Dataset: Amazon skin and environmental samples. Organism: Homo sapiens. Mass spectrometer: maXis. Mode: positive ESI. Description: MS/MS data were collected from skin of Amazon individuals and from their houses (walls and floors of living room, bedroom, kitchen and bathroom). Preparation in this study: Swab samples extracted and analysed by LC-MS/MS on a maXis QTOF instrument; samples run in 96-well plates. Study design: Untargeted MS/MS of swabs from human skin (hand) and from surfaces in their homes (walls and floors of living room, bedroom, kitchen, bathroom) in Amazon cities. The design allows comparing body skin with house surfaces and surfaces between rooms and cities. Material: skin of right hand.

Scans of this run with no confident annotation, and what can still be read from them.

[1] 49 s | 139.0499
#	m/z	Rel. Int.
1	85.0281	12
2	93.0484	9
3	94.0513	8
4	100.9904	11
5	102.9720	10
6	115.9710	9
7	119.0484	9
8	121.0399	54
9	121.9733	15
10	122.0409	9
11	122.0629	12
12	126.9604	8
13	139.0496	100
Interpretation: Ion C6H7N2O2+, likely [M+H]+ of C6H6N2O2; structure open.

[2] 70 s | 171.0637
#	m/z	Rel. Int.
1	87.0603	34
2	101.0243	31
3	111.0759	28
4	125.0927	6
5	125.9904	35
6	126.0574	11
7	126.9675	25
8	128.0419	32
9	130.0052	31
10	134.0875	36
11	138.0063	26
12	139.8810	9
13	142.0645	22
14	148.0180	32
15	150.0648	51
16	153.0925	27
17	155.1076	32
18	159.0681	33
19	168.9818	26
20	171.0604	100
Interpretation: Fragments with one fitting formula: 101.0243 C4H5O3+.

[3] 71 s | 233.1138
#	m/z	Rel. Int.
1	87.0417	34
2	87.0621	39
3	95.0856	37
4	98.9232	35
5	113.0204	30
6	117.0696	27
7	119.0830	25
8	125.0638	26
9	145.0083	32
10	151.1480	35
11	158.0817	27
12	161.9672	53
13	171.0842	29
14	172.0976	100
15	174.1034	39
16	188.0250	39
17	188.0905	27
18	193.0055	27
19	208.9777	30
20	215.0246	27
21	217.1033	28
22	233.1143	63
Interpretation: Neutral losses: C2H5NO2 to 158.0817. Fragments with one fitting formula: 172.0976 C8H14NO3+, 158.0817 C7H12NO3+, 95.0856 C7H11+.
